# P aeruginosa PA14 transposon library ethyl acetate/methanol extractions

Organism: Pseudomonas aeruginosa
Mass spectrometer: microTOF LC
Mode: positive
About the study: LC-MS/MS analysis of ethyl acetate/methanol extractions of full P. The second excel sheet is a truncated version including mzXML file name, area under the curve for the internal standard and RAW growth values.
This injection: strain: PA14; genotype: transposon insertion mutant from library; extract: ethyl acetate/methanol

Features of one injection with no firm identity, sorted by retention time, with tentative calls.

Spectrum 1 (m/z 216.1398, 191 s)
216.140  100.00% C14H18NO+ (precursor) / 159.068  61.72% / 172.077  17.20% C11H10NO+ (loss of C3H8) / 160.070  7.08% / 185.085  2.87% / 145.053  2.60% / 146.061  2.60% C9H8NO+ (loss of C5H10) / 161.073  2.60% / 175.914  2.60% / 173.079  2.24% / 158.070  2.06% / 130.076  1.97%
Assignment: [M+H]+ of C14H17NO; best candidate, uncertain: Pseudane V, CCCCCc1cc(=O)c2ccccc2[nH]1. Likely class: Quinolines and derivatives. (p = 0.54).
Ranked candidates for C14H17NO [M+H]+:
  0.54 Pseudane V, CCCCCc1cc(=O)c2ccccc2[nH]1
  0.10 2-isopentylquinoline-4-one, CC(C)CCc1cc(=O)c2ccccc2[nH]1
  0.36 none of these

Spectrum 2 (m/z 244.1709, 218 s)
244.170  100.00% C16H22NO+ (precursor) / 159.068  53.71% / 172.077  15.37% C11H10NO+ (loss of C5H12) / 184.077  13.39% / 242.158  7.79% / 162.055  4.86% / 160.074  4.79% C10H10NO+ (loss of C6H12) / 186.093  4.67% C12H12NO+ (loss of C4H10) / 175.065  4.45% / 185.085  3.77% / 173.081  3.12% / 158.058  2.50% C10H8NO+ (loss of C6H14) / 226.121  1.70%
Assignment: Ion formula probably C16H22NO+. This scan alone may not settle the call. (p = 0.84).
Ranked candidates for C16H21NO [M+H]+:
  0.07 HHQ, CCCCCCCc1cc(=O)c2ccccc2[nH]1
  0.03 2-(5-methylhexyl)-1H-quinolin-4-one, CC(C)CCCCc1cc(=O)c2ccccc2[nH]1
  0.90 none of these

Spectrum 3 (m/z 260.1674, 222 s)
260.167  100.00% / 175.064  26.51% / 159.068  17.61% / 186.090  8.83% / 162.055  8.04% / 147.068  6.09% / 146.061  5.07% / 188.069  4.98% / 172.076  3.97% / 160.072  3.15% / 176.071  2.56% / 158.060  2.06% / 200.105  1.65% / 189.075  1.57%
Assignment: Likely calcium adduct ion: CaC15H26N+. (p = 0.70)

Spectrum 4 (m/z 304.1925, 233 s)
286.180  100.00% C18H24NO2+ (loss of H2O) / 304.190  24.34% C18H26NO3+ (precursor) / 159.068  20.18% / 287.181  20.00% / 198.090  19.15% / 184.074  10.72% / 158.062  10.35% / 176.070  7.73% C10H10NO2+ (loss of C8H16O) / 226.120  6.13% C15H16NO+ (loss of C3H10O2) / 162.058  6.09% / 160.075  5.43% C10H10NO+ (loss of C8H16O2) / 175.067  5.29% / 172.078  5.24% / 288.182  4.35%
Assignment: Ion formula probably C18H26NO3+. (p = 0.61)

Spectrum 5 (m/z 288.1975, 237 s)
288.197  100.00% C18H26NO2+ (precursor) / 286.181  60.84% / 159.068  49.24% / 175.063  26.00% / 162.056  16.32% C9H8NO2+ (loss of C9H18) / 198.090  14.12% / 172.078  13.38% / 186.089  10.97% / 160.073  10.02% / 147.070  8.09% / 158.059  7.68% C10H8NO+ (loss of C8H18O) / 146.063  7.54% / 185.083  7.27% / 183.069  7.14%
Assignment: Ion formula C18H26NO2+; adduct and structure open. Likely class: Quinolines and derivatives. (p = 1.00)

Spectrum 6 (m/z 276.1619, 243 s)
274.184  100.00% / 175.062  92.77% / 159.066  29.71% / 188.071  25.00% C11H10NO2+ (loss of C5H12O) / 273.207  17.70% / 276.162  17.35% C16H22NO3+ (precursor) / 202.092  12.37% / 162.054  11.83% C9H8NO2+ (loss of C7H14O) / 147.068  11.30% / 176.063  10.05% / 146.057  9.70% / 173.083  8.98% / 189.075  7.92% / 148.067  6.94%
Assignment: Ion formula probably C16H22NO3+. This scan alone may not settle the call. (p = 0.68)

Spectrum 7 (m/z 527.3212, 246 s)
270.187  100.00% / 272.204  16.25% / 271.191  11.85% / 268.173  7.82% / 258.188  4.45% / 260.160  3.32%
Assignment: Ion formula probably C26H48NaO9+. Much of the strong signal is not assigned to this ion.

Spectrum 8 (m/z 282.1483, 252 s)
159.067  100.00% / 184.078  44.19% C12H10NO+ (loss of C6H10O) / 198.093  39.77% C13H12NO+ (loss of C5H8O) / 160.075  30.93% C10H10NO+ (loss of C8H10O) / 172.076  25.42% C11H10NO+ (loss of C7H10O) / 186.084  20.72% / 212.101  19.89% / 199.094  18.51% / 183.065  11.33% / 156.081  11.05% C11H10N+ (loss of C7H10O2) / 185.089  10.50% / 130.062  8.84% / 173.086  8.84% / 208.073  8.84%
Assignment: Ion C18H20NO2+, likely [M+H]+ of C18H19NO2; structure open. Likely class: Quinolines and derivatives. (p = 0.84)

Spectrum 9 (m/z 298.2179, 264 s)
298.219  100.00% C20H28NO+ (precursor) / 159.068  43.99% / 172.077  39.09% C11H10NO+ (loss of C9H18) / 173.083  9.38% / 160.074  8.86% / 296.201  6.73% / 184.076  4.64% C12H10NO+ (loss of C8H18) / 186.090  4.43% C12H12NO+ (loss of C8H16) / 198.089  3.03% C13H12NO+ (loss of C7H16) / 158.060  2.89% C10H8NO+ (loss of C10H20) / 145.056  2.77% / 183.070  2.70% / 185.087  2.37% / 174.086  2.25%
Assignment: Ion formula probably C20H28NO+. This scan alone may not settle the call. (p = 0.73)

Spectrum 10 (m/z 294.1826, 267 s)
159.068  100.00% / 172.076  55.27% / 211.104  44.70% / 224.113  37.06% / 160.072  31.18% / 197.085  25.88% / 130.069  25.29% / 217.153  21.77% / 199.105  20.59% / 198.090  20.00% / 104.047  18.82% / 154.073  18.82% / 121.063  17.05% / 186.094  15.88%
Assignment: Ion formula probably C18H25NNaO+. This scan alone may not settle the call. Much of the strong signal is not assigned to this ion.

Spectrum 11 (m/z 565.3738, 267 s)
294.181  100.00% C18H25NNaO+ / 270.186  42.92% C18H24NO+ / 272.202  40.33% C18H26NO+ / 298.217  31.13% / 288.192  14.62% C16H27NNaO2+ / 295.196  13.44% / 273.204  12.98% / 274.193  11.79% / 296.201  10.38% / 199.096  8.02% / 399.259  7.31% / 299.205  7.07% / 223.960  5.90% / 312.208  5.66%
Assignment: Ion formula probably C36H50N2NaO2+. Another ion of the same compound would help confirm this. (p = 0.56)

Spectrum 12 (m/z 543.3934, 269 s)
272.203  100.00% C18H26NO+ / 270.188  41.60% C18H24NO+ / 273.206  17.11% / 271.194  13.90% / 288.194  7.89% C18H26NO2+ / 286.175  3.74% / 451.971  3.53% / 424.498  3.42% / 270.098  3.32% / 184.073  3.11% / 186.103  3.01%
Assignment: Ion formula probably C36H51N2O2+. (p = 0.76)

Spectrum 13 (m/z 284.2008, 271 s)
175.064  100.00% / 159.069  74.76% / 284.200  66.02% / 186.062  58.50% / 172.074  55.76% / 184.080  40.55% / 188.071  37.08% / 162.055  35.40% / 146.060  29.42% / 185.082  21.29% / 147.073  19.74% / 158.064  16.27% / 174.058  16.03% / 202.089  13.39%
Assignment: Ion C19H26NO+, likely [M+H]+ of C19H25NO; structure open. Much of the strong signal is not assigned to this ion.

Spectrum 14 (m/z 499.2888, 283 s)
499.285  100.00% C24H44NaO9+ (precursor) / 353.227  85.50% C18H34NaO5+ (loss of C6H10O4) / 329.157  56.45% / 183.097  50.54% / 357.188  32.42% / 288.198  20.21% / 211.132  13.27% / 187.063  11.16% / 169.050  9.89% C8H9O4+ / 354.223  9.47% / 405.358  9.47% / 184.102  9.05% / 242.145  7.58% / 497.158  7.37%
Assignment: Tentatively CCCCCCCC(CC(=O)O)OC(=O)CC(CCCCC)OC1OC(C)C(O)C(O)C1O or a related isomer (C24H44O9, [M+Na]+). Likely class: Fatty Acyls. (p = 0.52).
Ranked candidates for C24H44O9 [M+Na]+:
  0.14 CCCCCCCC(CC(=O)O)OC(=O)CC(CCCCC)OC1OC(C)C(O)C(O)C1O
  0.05 CCCCCCCC(CC(=O)OC(CCCCC)CC(=O)O)OC1OC(C)C(O)C(O)C1O (in silico)
  0.81 none of these

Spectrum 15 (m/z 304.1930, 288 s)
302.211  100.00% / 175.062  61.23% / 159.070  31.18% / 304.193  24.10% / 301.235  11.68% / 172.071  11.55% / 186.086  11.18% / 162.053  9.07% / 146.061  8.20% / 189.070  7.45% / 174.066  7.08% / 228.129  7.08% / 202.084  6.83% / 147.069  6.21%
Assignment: Ion formula probably C18H26NO3+. This scan alone may not settle the call.

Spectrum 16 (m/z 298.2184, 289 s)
298.218  100.00% C20H28NO+ (precursor) / 159.068  30.25% / 184.079  25.85% / 185.084  21.19% / 172.076  20.26% C11H10NO+ (loss of C9H18) / 296.202  10.03% / 186.092  8.76% C12H12NO+ (loss of C8H16) / 210.091  5.14% / 160.076  4.11% C10H10NO+ (loss of C10H18) / 173.082  3.54% / 198.094  3.28% / 168.081  2.79% C12H10N+ (loss of C8H18O) / 199.093  2.58% / 197.086  2.27%
Assignment: Tentatively CCCCCCCCC=CCc1cc(=O)c2ccccc2[nH]1 or a related isomer (C20H27NO, [M+H]+). Likely class: Quinolines and derivatives. This scan alone may not settle the call. (p = 0.61).
Ranked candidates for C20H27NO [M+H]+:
  0.47 CCCCCCCCC=CCc1cc(=O)c2ccccc2[nH]1
  0.05 2-[(E)-dec-1-enyl]-1-methylquinolin-4-one, CCCCCCCCC=Cc1cc(=O)c2ccccc2n1C
  0.04 2-octyl-1-prop-1-enylquinolin-4-one, CC=Cn1c(CCCCCCCC)cc(=O)c2ccccc21
  0.44 none of these

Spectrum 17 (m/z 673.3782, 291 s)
673.378  100.00% C32H58NaO13+ (precursor) / 381.262  74.56% / 315.105  64.36% / 527.317  27.64% C26H48NaO9+ (loss of C6H10O4) / 503.245  20.98% / 211.133  18.44% / 357.186  14.33% / 382.269  13.46% / 528.324  10.45% / 504.244  10.21% / 316.104  10.13% / 333.121  7.68% / 169.053  6.26% / 391.166  4.99%
Assignment: Tentatively Rha-Rha-C10-C10, CCCCCCCC(CC(=O)O)OC(=O)CC(CCCCCCC)OC1OC(C)C(O)C(O)C1OC1OC(C)C(O)C(O)C1O or a related isomer (C32H58O13, [M+Na]+). Likely class: Fatty Acyls. (p = 0.64).
Ranked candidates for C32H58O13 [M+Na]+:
  0.64 Rha-Rha-C10-C10, CCCCCCCC(CC(=O)O)OC(=O)CC(CCCCCCC)OC1OC(C)C(O)C(O)C1OC1OC(C)C(O)C(O)C1O
  0.06 CCCCCCCC(CC(=O)O)OC(=O)CC(CCCCCCC)OC1OC(C)C(O)C(OC2OC(C)C(O)C(O)C2O)C1O
  0.05 CCCCCCCC(CC(=O)O)OC(=O)CC(CCCCCCC)OC1(OC2OC(C)C(O)C(O)C2O)COC(C)C(O)C1O
  0.04 CCCCCC(C)C(CC(=O)O)OC(=O)CC(OC1OC(C)C(O)C(O)C1OC1OC(C)C(O)C(O)C1O)C(C)CCCCC
  0.21 none of these

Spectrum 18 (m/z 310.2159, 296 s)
159.067  100.00% / 172.075  61.82% C11H10NO+ (loss of C10H18) / 186.091  27.76% C12H12NO+ (loss of C9H16) / 310.220  18.96% C21H28NO+ (precursor) / 198.091  18.15% C13H12NO+ (loss of C8H16) / 175.068  11.73% / 174.052  10.47% / 200.108  10.14% C13H14NO+ (loss of C8H14) / 173.084  9.67% / 158.062  8.28% / 184.080  8.15% / 146.055  7.16% / 242.153  7.09% C16H20NO+ (loss of C5H8) / 160.074  6.36% C10H10NO+ (loss of C11H18)
Assignment: Ion C21H28NO+, likely [M+H]+ of C21H27NO; structure open. Likely class: Quinolines and derivatives. (p = 0.81).
Ranked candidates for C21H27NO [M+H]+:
  0.12 CCCCCC=CCC=CCCc1cc(=O)c2ccccc2[nH]1 (in silico)
  0.03 1-methyl-2-undeca-1,5-dienylquinolin-4-one, CCCCCC=CCCC=Cc1cc(=O)c2ccccc2n1C
  0.85 none of these

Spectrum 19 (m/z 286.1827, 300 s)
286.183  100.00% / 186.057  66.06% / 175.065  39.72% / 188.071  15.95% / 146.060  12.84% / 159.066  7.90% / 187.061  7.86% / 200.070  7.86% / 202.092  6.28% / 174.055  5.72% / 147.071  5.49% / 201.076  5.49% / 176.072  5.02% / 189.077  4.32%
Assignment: Likely calcium adduct ion: CaC15H29NNa+. (p = 0.79)

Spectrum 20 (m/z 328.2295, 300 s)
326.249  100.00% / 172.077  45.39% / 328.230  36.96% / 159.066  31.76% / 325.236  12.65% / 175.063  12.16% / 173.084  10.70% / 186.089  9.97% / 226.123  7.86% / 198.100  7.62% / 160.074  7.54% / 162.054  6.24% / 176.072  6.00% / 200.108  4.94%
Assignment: Ion C21H30NO2+, likely [M+H]+ of C21H29NO2; structure open.

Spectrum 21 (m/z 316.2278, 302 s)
316.229  100.00% C20H30NO2+ (precursor) / 314.212  82.91% / 175.064  33.18% / 159.069  31.86% / 188.070  15.49% C11H10NO2+ (loss of C9H20) / 186.090  10.16% C12H12NO+ (loss of C8H18O) / 146.061  9.44% C9H8NO+ (loss of C11H22O) / 162.054  8.98% C9H8NO2+ (loss of C11H22) / 189.077  8.14% / 172.077  7.57% C11H10NO+ (loss of C9H20O) / 147.068  7.12% / 160.073  6.96% / 176.069  5.48% / 174.054  4.98% C10H8NO2+ (loss of C10H22)
Assignment: Ion C20H30NO2+, likely [M+H]+ of C20H29NO2; structure open. Likely class: Quinolines and derivatives. (p = 0.98).
Ranked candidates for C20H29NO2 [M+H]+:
  0.46 1-hydroxy-2-undecylquinolin-4-one, CCCCCCCCCCCc1cc(=O)c2ccccc2n1O
  0.06 3-hydroxy-2-undecyl-1H-quinolin-4-one, CCCCCCCCCCCc1[nH]c2ccccc2c(=O)c1O
  0.04 2-decyl-1-hydroxy-3-methylquinolin-4-one, CCCCCCCCCCc1c(C)c(=O)c2ccccc2n1O
  0.44 none of these

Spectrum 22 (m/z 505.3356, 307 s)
153.128  100.00% C10H17O+ / 171.138  60.21% C10H19O2+ / 135.118  15.17% C10H15+ / 154.130  10.38% / 189.152  4.94% / 69.073  4.83% / 97.065  4.38% C6H9O+ / 109.104  4.16% / 93.072  4.01% C7H9+ / 95.087  3.93% / 115.079  3.67%
Assignment: [M+H]+ of C26H48O9; probably Rha-C10-C10, CCCCCCCC(CC(=O)O)OC(=O)CC(CCCCCCC)OC1OC(C)C(O)C(O)C1O or a near isomer. Likely class: Fatty Acyls. (p = 0.78).
Ranked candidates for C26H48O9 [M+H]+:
  0.78 Rha-C10-C10, CCCCCCCC(CC(=O)O)OC(=O)CC(CCCCCCC)OC1OC(C)C(O)C(O)C1O
  0.22 none of these

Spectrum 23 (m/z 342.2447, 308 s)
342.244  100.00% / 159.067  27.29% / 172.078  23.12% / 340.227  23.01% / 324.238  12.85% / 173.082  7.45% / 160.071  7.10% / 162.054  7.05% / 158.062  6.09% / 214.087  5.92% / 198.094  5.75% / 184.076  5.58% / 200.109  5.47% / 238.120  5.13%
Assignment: Ion C22H32NO2+, likely [M+H]+ of C22H31NO2; structure open.

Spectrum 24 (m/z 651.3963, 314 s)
171.138  100.00% C10H19O2+ / 153.130  80.42% / 135.117  48.63% C10H15+ / 275.117  23.91% / 154.128  17.93% / 144.081  13.05% / 172.152  13.05% / 153.056  12.50% C8H9O3+ / 137.068  10.87% / 85.028  10.05% C4H5O2+ / 239.090  10.05% C12H15O5+ / 69.067  9.51% / 342.251  9.51% / 97.062  9.24%
Assignment: Tentatively Rha-Rha-C10-C10, CCCCCCCC(CC(=O)O)OC(=O)CC(CCCCCCC)OC1OC(C)C(O)C(O)C1OC1OC(C)C(O)C(O)C1O or a related isomer (C32H58O13, [M+H]+). Likely class: Fatty Acyls. (p = 0.57).
Ranked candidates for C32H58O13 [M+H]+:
  0.57 Rha-Rha-C10-C10, CCCCCCCC(CC(=O)O)OC(=O)CC(CCCCCCC)OC1OC(C)C(O)C(O)C1OC1OC(C)C(O)C(O)C1O
  0.12 CCCCCCCC(CC(=O)O)OC(=O)CC(CCCCCCC)OC1OC(C)C(O)C(OC2OC(C)C(O)C(O)C2O)C1O
  0.31 none of these

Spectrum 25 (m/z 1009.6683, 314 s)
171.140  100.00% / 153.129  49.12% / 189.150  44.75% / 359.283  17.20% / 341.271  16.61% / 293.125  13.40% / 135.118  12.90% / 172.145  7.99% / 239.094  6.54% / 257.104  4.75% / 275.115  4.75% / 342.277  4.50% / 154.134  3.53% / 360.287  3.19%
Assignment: Ion formula probably C52H97O18+. Much of the strong signal is not assigned to this ion.

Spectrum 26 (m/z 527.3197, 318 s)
527.322  100.00% C26H48NaO9+ (precursor) / 211.129  65.72% C10H20NaO3+ / 381.262  61.96% C20H38NaO5+ (loss of C6H10O4) / 357.186  46.09% C16H30NaO7+ (loss of C10H18O2) / 382.265  23.93% / 341.133  16.88% / 268.173  11.08% / 270.185  10.58% / 327.115  10.08% / 97.061  9.83% C4H10NaO+ / 275.943  9.07% / 505.322  9.07% / 310.251  8.81% / 505.996  8.81%
Assignment: Tentatively Rha-C10-C10, CCCCCCCC(CC(=O)O)OC(=O)CC(CCCCCCC)OC1OC(C)C(O)C(O)C1O or a related isomer (C26H48O9, [M+Na]+). (p = 0.60).
Ranked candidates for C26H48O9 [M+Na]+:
  0.60 Rha-C10-C10, CCCCCCCC(CC(=O)O)OC(=O)CC(CCCCCCC)OC1OC(C)C(O)C(O)C1O
  0.07 CC1OC(OCCCCCCCCCC(=O)OCCCCCCCCCC(=O)O)C(O)C(O)C1O
  0.03 CCCCCCCCC(OC(=O)CC(CCCCCCC)OC1OC(C)C(O)C(O)C1O)C(=O)O
  0.30 none of these

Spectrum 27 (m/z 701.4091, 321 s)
701.408  100.00% C34H62NaO13+ (precursor) / 409.291  65.14% / 315.104  48.41% / 555.348  19.78% C28H52NaO9+ (loss of C6H10O4) / 410.298  14.71% / 503.243  12.82% / 211.132  9.56% / 316.109  7.35% / 333.130  6.44% / 504.241  4.75% / 556.361  4.23% / 557.377  4.03% / 531.285  3.90% C26H43O11+ (loss of C8H19NaO2) / 411.303  3.25%
Assignment: Tentatively CCCCCCCCCC(CC(=O)O)OC(=O)CC(CCCCCCC)OC1OC(C)C(O)C(O)C1OC1OC(C)C(O)C(O)C1O or a related isomer (C34H62O13, [M+Na]+). (p = 0.52).
Ranked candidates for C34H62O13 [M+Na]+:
  0.38 CCCCCCCCCC(CC(=O)O)OC(=O)CC(CCCCCCC)OC1OC(C)C(O)C(O)C1OC1OC(C)C(O)C(O)C1O
  0.62 none of these

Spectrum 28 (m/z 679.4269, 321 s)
171.138  100.00% C10H19O2+ / 181.160  94.14% C12H21O+ / 199.171  87.35% C12H23O2+ / 153.128  84.67% C10H17O+ / 163.147  43.14% C12H19+ / 135.118  30.10% C10H15+ / 239.094  17.31% C12H15O5+ / 153.055  14.93% C8H9O3+ / 136.120  13.18% / 172.144  12.31% / 129.058  11.04% / 293.127  10.64% / 111.049  10.09% / 147.067  10.01%
Assignment: Tentatively CCCCCCCCCC(CC(=O)OC(CCCCCCC)CC(=O)O)OC1OC(C)C(O)C(O)C1OC1OC(C)C(O)C(O)C1O or a related isomer (C34H62O13, [M+H]+). Likely class: Fatty Acyls. (p = 0.52).
Ranked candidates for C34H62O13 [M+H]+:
  0.18 CCCCCCCCCC(CC(=O)OC(CCCCCCC)CC(=O)O)OC1OC(C)C(O)C(O)C1OC1OC(C)C(O)C(O)C1O
  0.14 CCCCCCCCCC(CC(=O)O)OC(=O)CC(CCCCCCC)OC1OC(C)C(O)C(O)C1OC1OC(C)C(O)C(O)C1O
  0.68 none of these

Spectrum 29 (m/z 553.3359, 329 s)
553.337  100.00% C28H50NaO9+ (precursor) / 211.132  64.60% / 357.190  57.52% / 407.276  53.81% C22H40NaO5+ (loss of C6H10O4) / 409.289  23.49% C22H42NaO5+ (loss of C6H8O4) / 187.060  19.76% C8H11O5+ / 85.025  15.06% C2H6NaO2+ / 408.284  11.16% / 198.081  9.20% / 358.195  9.00% / 410.305  9.00% / 451.712  8.22% / 135.119  7.24% / 270.185  7.04%
Assignment: Ion C28H50NaO9+, likely [M+Na]+ of C28H50O9; structure open. Likely class: Fatty Acyls. This scan alone may not settle the call. (p = 0.91).
Ranked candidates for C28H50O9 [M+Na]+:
  0.18 CCCCCCC=CCC(CC(=O)OC(CCCCCCC)CC(=O)O)OC1OC(C)C(O)C(O)C1O
  0.06 CCCCCCCC=CC(CC(=O)O)OC(=O)CC(CCCCCCC)OC1OC(C)C(O)C(O)C1O (in silico)
  0.76 none of these
